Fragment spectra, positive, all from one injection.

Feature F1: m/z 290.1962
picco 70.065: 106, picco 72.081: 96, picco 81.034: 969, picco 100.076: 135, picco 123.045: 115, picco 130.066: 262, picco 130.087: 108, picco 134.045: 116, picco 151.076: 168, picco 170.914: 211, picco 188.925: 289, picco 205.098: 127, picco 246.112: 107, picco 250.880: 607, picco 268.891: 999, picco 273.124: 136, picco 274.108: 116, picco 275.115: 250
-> Ion formula probably C14H28NO5+. This scan alone may not settle the call. RT = 1.2 min

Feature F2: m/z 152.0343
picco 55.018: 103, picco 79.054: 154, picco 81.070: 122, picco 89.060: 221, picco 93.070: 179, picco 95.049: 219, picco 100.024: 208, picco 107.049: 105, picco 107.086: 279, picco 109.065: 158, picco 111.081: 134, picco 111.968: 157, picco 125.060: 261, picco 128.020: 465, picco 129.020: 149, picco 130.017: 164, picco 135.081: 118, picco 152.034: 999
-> Fragments with one fitting formula: 89.060 C4H9O2+, 55.018 C3H3O+. RT = 1.3 min

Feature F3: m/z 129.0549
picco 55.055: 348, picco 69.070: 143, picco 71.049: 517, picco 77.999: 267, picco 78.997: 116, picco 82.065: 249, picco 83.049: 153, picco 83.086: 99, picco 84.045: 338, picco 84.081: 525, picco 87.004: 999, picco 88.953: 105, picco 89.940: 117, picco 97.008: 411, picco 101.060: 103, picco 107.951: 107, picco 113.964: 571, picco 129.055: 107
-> Precursor loses CO to 101.060, CH2O2 to 83.049, C2H2O3 to 55.055. Fragments with one fitting formula: 101.060 C5H9O2+, 84.045 C4H6NO+, 83.049 C5H7O+, 71.049 C4H7O+, 69.070 C5H9+, 55.055 C4H7+. RT = 1.4 min

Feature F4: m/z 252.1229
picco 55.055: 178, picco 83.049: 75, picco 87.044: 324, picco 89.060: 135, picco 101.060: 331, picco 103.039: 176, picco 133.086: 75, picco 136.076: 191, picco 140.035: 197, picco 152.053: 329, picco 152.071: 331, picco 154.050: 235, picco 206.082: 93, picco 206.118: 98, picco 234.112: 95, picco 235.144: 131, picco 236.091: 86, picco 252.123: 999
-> Likely formula C13H17NO4 ([M+H]+, ion C13H18NO4+). Estimated probability 0.84. RT = 1.2 min.
Fragment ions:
- 252.123 C13H18NO4+ precursor
- 236.091 C12H14NO4+ (CH4 lost)
- 234.112 C13H16NO3+ (H2O lost)
- 206.118 C12H16NO2+ (CH2O2 lost)
- 206.082 C11H12NO3+ (C2H6O lost)
- 154.050 C7H8NO3+ (C6H10O lost)
- 152.071 C8H10NO2+
- 140.035 C6H6NO3+
- 136.076 C8H10NO+
- 133.086 C6H13O3+
- 103.039 C4H7O3+
- 101.060 C5H9O2+
- 89.060 C4H9O2+
- 87.044 C4H7O2+
- 83.049 C5H7O+
- 55.055 C4H7+

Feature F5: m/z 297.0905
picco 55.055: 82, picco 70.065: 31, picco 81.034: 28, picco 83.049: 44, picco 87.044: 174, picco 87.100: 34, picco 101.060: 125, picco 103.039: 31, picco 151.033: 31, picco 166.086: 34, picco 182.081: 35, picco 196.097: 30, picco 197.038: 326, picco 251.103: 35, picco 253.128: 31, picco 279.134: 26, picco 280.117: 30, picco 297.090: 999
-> Ion formula probably C13H17N2O4S+. Estimated probability 0.61. RT = 1.2 min.
Fragment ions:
- 297.090 C13H17N2O4S+ precursor
- 251.103 C12H15N2O4+ (CH2S lost)
- 197.038 C8H9N2O2S+
- 196.097 C10H14NO3+
- 182.081 C9H12NO3+
- 166.086 C9H12NO2+
- 151.033 C7H7N2S+
- 103.039 C4H7O3+
- 101.060 C5H9O2+
- 87.044 C4H7O2+
- 83.049 C5H7O+
- 81.034 C5H5O+
- 70.065 C4H8N+
- 55.055 C4H7+

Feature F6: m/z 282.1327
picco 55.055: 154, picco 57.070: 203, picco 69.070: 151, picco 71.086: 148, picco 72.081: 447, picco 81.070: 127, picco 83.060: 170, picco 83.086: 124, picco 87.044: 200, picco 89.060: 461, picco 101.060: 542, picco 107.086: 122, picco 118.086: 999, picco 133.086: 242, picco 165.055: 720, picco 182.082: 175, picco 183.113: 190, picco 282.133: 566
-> Likely formula C14H19NO5 ([M+H]+, ion C14H20NO5+). Estimated probability 0.71. RT = 1.3 min.
Fragment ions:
- 282.133 C14H20NO5+ precursor
- 182.082 C9H12NO3+
- 165.055 C9H9O3+
- 133.086 C6H13O3+
- 118.086 C5H12NO2+
- 107.086 C8H11+
- 101.060 C5H9O2+
- 89.060 C4H9O2+
- 87.044 C4H7O2+
- 83.086 C6H11+
- 81.070 C6H9+
- 72.081 C4H10N+
- 71.086 C5H11+
- 69.070 C5H9+
- 57.070 C4H9+
- 55.055 C4H7+

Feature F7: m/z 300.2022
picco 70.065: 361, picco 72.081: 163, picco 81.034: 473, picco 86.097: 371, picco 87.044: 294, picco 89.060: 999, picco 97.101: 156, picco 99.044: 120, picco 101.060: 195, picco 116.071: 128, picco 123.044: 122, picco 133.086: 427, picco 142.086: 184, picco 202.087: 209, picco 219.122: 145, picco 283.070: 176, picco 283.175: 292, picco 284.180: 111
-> Ion formula probably C12H30NO7+. This scan alone may not settle the call. Estimated probability 0.74. RT = 1.3 min.
Fragment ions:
- 283.175 C12H27O7+ (NH3 lost)
- 219.122 C10H19O5+ (C2H11NO2 lost)
- 133.086 C6H13O3+
- 123.044 C7H7O2+
- 101.060 C5H9O2+
- 99.044 C5H7O2+
- 97.101 C7H13+
- 89.060 C4H9O2+
- 87.044 C4H7O2+
- 81.034 C5H5O+

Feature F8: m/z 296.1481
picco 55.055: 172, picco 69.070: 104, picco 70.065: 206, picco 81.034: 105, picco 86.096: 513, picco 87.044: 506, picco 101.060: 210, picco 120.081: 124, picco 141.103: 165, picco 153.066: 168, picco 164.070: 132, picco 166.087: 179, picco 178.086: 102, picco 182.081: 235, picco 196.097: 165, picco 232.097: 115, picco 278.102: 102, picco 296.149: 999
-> Ion formula probably C15H22NO5+. This scan alone may not settle the call. Estimated probability 0.53. RT = 1.3 min.
Fragment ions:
- 296.149 C15H22NO5+ precursor
- 232.097 C13H14NO3+ (C2H8O2 lost)
- 196.097 C10H14NO3+
- 182.081 C9H12NO3+
- 178.086 C10H12NO2+
- 166.087 C9H12NO2+
- 164.070 C9H10NO2+
- 120.081 C8H10N+
- 101.060 C5H9O2+
- 87.044 C4H7O2+
- 86.096 C5H12N+
- 81.034 C5H5O+
- 70.065 C4H8N+
- 69.070 C5H9+
- 55.055 C4H7+

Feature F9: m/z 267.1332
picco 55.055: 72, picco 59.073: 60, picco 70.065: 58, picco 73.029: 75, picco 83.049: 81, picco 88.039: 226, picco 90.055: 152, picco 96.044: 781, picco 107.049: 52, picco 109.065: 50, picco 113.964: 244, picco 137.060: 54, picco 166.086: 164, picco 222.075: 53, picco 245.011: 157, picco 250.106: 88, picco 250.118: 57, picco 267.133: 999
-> Ion formula probably C13H19N2O4+. This scan alone may not settle the call. Estimated probability 0.77. RT = 1.4 min.
Fragment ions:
- 267.133 C13H19N2O4+ precursor
- 166.086 C9H12NO2+
- 137.060 C8H9O2+
- 109.065 C7H9O+
- 107.049 C7H7O+
- 96.044 C5H6NO+
- 90.055 C3H8NO2+
- 88.039 C3H6NO2+
- 83.049 C5H7O+
- 73.029 C3H5O2+
- 70.065 C4H8N+
- 55.055 C4H7+

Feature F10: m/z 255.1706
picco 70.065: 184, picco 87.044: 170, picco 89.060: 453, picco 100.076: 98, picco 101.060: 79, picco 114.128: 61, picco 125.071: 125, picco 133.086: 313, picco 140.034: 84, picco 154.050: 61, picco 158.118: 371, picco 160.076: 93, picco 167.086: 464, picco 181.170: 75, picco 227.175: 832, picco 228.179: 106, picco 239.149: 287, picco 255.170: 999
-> Ion formula probably C13H23N2O3+. This scan alone may not settle the call. Estimated probability 0.78. RT = 1.2 min.
Fragment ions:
- 255.170 C13H23N2O3+ precursor
- 227.175 C12H23N2O2+ (CO lost)
- 181.170 C11H21N2+ (C2H2O3 lost)
- 160.076 C10H10NO+ (C3H13NO2 lost)
- 158.118 C8H16NO2+ (C5H7NO lost)
- 154.050 C7H8NO3+
- 140.034 C6H6NO3+
- 125.071 C6H9N2O+
- 114.128 C7H16N+
- 101.060 C5H9O2+
- 100.076 C5H10NO+
- 87.044 C4H7O2+
- 70.065 C4H8N+

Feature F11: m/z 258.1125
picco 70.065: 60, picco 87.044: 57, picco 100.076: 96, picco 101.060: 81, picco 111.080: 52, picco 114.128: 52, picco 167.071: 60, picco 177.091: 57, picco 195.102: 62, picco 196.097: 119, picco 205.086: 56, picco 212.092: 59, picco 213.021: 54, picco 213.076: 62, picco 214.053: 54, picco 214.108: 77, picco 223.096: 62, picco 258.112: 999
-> Ion formula probably C15H16NO3+. Estimated probability 0.77. RT = 1.2 min.
Fragment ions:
- 258.112 C15H16NO3+ precursor
- 205.086 C12H13O3+ (C3H3N lost)
- 177.091 C11H13O2+ (C4H3NO lost)
- 167.071 C9H11O3+ (C6H5N lost)
- 111.080 C7H11O+
- 101.060 C5H9O2+
- 100.076 C5H10NO+
- 87.044 C4H7O2+
- 70.065 C4H8N+

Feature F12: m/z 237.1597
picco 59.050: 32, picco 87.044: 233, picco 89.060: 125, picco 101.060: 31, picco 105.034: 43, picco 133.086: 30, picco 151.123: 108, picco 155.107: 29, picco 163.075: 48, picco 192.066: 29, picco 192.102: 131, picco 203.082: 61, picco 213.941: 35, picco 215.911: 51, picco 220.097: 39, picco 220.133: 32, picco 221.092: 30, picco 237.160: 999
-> Likely formula C13H17NO2 ([M+NH4]+, ion C13H21N2O2+). Estimated probability 0.79. RT = 1.3 min.
Fragment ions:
- 237.160 C13H21N2O2+ precursor
- 220.133 C13H18NO2+ (NH3 lost)
- 192.102 C11H14NO2+ (C2H7N lost)
- 163.075 C10H11O2+ (C3H10N2 lost)
- 155.107 C9H15O2+ (C4H6N2 lost)
- 151.123 C9H15N2+ (C4H6O2 lost)
- 105.034 C7H5O+
- 101.060 C5H9O2+
- 87.044 C4H7O2+
- 59.050 C3H7O+

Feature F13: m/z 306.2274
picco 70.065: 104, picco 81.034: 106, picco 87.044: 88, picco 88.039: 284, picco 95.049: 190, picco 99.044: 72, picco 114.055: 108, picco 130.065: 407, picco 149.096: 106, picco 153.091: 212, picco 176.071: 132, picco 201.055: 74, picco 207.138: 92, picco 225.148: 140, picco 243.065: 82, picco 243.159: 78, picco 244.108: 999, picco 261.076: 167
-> Ion formula probably C15H32NO5+. Another ion of the same compound would help confirm this. Estimated probability 0.80. RT = 1.4 min.
Fragment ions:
- 243.159 C13H23O4+ (C2H9NO lost)
- 225.148 C13H21O3+ (C2H11NO2 lost)
- 207.138 C13H19O2+ (C2H13NO3 lost)
- 153.091 C9H13O2+
- 149.096 C10H13O+
- 130.065 C9H8N+
- 114.055 C5H8NO2+
- 99.044 C5H7O2+
- 95.049 C6H7O+
- 88.039 C3H6NO2+
- 87.044 C4H7O2+
- 81.034 C5H5O+
- 70.065 C4H8N+

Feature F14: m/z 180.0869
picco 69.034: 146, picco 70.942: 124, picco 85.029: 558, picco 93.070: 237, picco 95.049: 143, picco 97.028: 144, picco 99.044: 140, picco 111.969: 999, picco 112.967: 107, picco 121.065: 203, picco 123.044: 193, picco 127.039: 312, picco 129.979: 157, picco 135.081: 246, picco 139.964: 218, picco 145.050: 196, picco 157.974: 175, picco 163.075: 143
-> Likely formula C6H10O5 ([M+NH4]+, ion C6H14NO5+). Much of the strong signal is not assigned to this ion. RT = 1.4 min

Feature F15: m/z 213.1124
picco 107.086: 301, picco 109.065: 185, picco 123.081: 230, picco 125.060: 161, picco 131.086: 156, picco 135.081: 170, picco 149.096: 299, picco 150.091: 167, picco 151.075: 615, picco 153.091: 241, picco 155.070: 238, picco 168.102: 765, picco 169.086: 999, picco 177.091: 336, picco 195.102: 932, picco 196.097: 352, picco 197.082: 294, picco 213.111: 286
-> Likely formula C11H16O4 ([M+H]+, ion C11H17O4+). Estimated probability 0.89. RT = 1.4 min.
Fragment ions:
- 213.111 C11H17O4+ precursor
- 197.082 C10H13O4+ (CH4 lost)
- 195.102 C11H15O3+ (H2O lost)
- 177.091 C11H13O2+ (2 H2O lost)
- 169.086 C9H13O3+ (C2H4O lost)
- 155.070 C8H11O3+ (C3H6O lost)
- 153.091 C9H13O2+ (C2H4O2 lost)
- 151.075 C9H11O2+ (C2H6O2 lost)
- 149.096 C10H13O+ (CH2O2 + H2O lost)
- 135.081 C9H11O+ (C2H6O3 lost)
- 131.086 C10H11+ (CH6O4 lost)
- 125.060 C7H9O2+ (C4H8O2 lost)
- 123.081 C8H11O+ (C3H6O3 lost)
- 109.065 C7H9O+
- 107.086 C8H11+

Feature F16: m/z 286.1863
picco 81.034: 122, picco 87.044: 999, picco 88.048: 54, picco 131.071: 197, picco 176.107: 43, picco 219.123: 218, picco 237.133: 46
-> Ion formula probably C11H28NO7+. Estimated probability 0.71. RT = 1.3 min.
Structure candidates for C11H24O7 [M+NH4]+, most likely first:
- COC(O)COCCOCCOCCOCCO 0.15
- none of these 0.85
Fragment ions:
- 237.133 C10H21O6+ (CH7NO lost)
- 219.123 C10H19O5+ (CH9NO2 lost)
- 131.071 C6H11O3+
- 87.044 C4H7O2+
- 81.034 C5H5O+

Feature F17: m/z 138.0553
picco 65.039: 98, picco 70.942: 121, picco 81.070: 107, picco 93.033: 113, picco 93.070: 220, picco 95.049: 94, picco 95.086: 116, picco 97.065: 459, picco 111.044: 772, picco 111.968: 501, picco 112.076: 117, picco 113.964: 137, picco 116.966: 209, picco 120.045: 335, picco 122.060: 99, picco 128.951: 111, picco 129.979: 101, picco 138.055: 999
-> Ion formula probably C7H8NO2+. RT = 1.3 min

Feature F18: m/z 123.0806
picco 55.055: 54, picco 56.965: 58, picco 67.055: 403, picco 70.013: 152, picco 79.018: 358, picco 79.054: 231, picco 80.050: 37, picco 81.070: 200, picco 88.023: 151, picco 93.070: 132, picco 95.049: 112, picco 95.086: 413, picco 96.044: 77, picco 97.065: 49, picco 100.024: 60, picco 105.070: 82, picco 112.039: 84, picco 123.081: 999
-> Likely formula C8H10O ([M+H]+, ion C8H11O+). Estimated probability 0.85. RT = 1.3 min.
Fragment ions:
- 123.081 C8H11O+ precursor
- 105.070 C8H9+ (H2O lost)
- 97.065 C6H9O+ (C2H2 lost)
- 95.086 C7H11+ (CO lost)
- 95.049 C6H7O+ (C2H4 lost)
- 93.070 C7H9+ (CH2O lost)
- 81.070 C6H9+ (C2H2O lost)
- 79.054 C6H7+ (C2H4O lost)
- 79.018 C5H3O+ (C3H8 lost)
- 67.055 C5H7+ (C3H4O lost)
- 55.055 C4H7+ (C4H4O lost)

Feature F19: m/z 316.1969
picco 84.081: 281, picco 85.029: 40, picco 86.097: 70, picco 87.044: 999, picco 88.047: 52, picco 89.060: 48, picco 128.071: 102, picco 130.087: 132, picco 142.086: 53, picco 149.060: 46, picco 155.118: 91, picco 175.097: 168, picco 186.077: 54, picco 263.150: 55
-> Ion formula probably C12H30NO8+. Another ion of the same compound would help confirm this. Estimated probability 0.87. RT = 1.2 min.
Fragment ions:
- 263.150 C12H23O6+ (2 H2O + NH3 lost)
- 149.060 C9H9O2+
- 142.086 C7H12NO2+
- 130.087 C6H12NO2+
- 128.071 C6H10NO2+
- 89.060 C4H9O2+
- 87.044 C4H7O2+
- 86.097 C5H12N+
- 85.029 C4H5O2+
- 84.081 C5H10N+

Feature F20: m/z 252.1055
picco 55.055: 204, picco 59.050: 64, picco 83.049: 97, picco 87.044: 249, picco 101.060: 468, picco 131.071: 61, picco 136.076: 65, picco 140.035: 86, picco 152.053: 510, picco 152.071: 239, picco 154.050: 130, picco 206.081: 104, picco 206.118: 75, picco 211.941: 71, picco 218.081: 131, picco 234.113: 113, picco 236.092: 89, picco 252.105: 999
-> Fragments with one fitting formula: 152.071 C8H10NO2+, 136.076 C8H10NO+, 101.060 C5H9O2+, 87.044 C4H7O2+, 83.049 C5H7O+, 59.050 C3H7O+, 55.055 C4H7+. Candidate ion formulas, none certain: C13H18NO2S+ (59% of fragment height). RT = 1.2 min

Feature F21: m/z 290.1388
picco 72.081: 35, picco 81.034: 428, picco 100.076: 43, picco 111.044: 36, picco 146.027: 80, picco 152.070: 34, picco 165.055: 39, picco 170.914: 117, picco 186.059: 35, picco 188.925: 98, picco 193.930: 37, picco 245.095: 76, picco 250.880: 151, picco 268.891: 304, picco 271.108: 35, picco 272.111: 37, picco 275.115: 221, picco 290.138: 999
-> Likely formula C16H19NO4 ([M+H]+, ion C16H20NO4+). RT = 1.2 min

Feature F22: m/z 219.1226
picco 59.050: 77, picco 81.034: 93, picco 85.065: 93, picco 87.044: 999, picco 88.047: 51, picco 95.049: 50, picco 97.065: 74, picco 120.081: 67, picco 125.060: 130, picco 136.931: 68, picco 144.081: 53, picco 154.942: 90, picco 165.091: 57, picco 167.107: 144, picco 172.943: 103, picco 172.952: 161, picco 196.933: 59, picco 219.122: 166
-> Likely formula C10H18O5 ([M+H]+, ion C10H19O5+). Estimated probability 0.80. RT = 1.3 min.
Fragment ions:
- 219.122 C10H19O5+ precursor
- 165.091 C10H13O2+ (3 H2O lost)
- 125.060 C7H9O2+ (C3H10O3 lost)
- 97.065 C6H9O+
- 95.049 C6H7O+
- 87.044 C4H7O2+
- 85.065 C5H9O+
- 81.034 C5H5O+
- 59.050 C3H7O+

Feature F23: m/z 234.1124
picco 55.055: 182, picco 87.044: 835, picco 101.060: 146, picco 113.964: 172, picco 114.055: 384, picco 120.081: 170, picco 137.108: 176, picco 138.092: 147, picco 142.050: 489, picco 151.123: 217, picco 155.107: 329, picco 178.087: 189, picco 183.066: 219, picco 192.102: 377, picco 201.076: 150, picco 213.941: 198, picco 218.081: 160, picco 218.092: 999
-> Ion formula probably C13H16NO3+. Estimated probability 0.53. RT = 1.2 min.
Fragment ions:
- 218.081 C12H12NO3+ (CH4 lost)
- 192.102 C11H14NO2+ (C2H2O lost)
- 178.087 C10H12NO2+ (C3H4O lost)
- 142.050 C6H8NO3+ (C7H8 lost)
- 138.092 C8H12NO+ (C5H4O2 lost)
- 120.081 C8H10N+
- 114.055 C5H8NO2+
- 101.060 C5H9O2+
- 87.044 C4H7O2+
- 55.055 C4H7+

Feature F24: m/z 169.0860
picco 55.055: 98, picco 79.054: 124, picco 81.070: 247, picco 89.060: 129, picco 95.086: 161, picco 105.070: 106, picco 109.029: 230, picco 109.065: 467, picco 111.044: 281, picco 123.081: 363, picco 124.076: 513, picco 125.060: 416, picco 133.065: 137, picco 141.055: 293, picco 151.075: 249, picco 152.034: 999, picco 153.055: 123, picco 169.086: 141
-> Likely formula C9H12O3 ([M+H]+, ion C9H13O3+). Estimated probability 0.94. RT = 1.4 min.
Fragment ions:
- 169.086 C9H13O3+ precursor
- 153.055 C8H9O3+ (CH4 lost)
- 151.075 C9H11O2+ (H2O lost)
- 141.055 C7H9O3+ (C2H4 lost)
- 133.065 C9H9O+ (2 H2O lost)
- 125.060 C7H9O2+ (C2H4O lost)
- 123.081 C8H11O+ (CH2O2 lost)
- 111.044 C6H7O2+ (C3H6O lost)
- 109.065 C7H9O+ (C2H4O2 lost)
- 109.029 C6H5O2+ (C3H8O lost)
- 105.070 C8H9+ (CH2O2 + H2O lost)
- 95.086 C7H11+ (C2H2O3 lost)
- 89.060 C4H9O2+ (C5H4O lost)
- 81.070 C6H9+ (C3H4O3 lost)
- 79.054 C6H7+ (C3H6O3 lost)
- 55.055 C4H7+

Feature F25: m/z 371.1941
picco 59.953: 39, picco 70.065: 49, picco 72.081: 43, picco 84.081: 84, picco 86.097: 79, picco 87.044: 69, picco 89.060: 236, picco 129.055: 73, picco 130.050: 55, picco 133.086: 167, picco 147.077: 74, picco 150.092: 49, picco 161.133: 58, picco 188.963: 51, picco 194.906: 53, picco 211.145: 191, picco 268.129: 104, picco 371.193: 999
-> Fragments with one fitting formula: 161.133 C12H17+, 147.077 C5H11N2O3+, 133.086 C6H13O3+, 130.050 C5H8NO3+, 129.055 C6H9O3+, 89.060 C4H9O2+, 87.044 C4H7O2+, 86.097 C5H12N+, 84.081 C5H10N+, 72.081 C4H10N+, 70.065 C4H8N+. RT = 1.3 min

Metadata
Organism or sample type: Homo sapiens
Mass spectrometer: Q Exactive
Study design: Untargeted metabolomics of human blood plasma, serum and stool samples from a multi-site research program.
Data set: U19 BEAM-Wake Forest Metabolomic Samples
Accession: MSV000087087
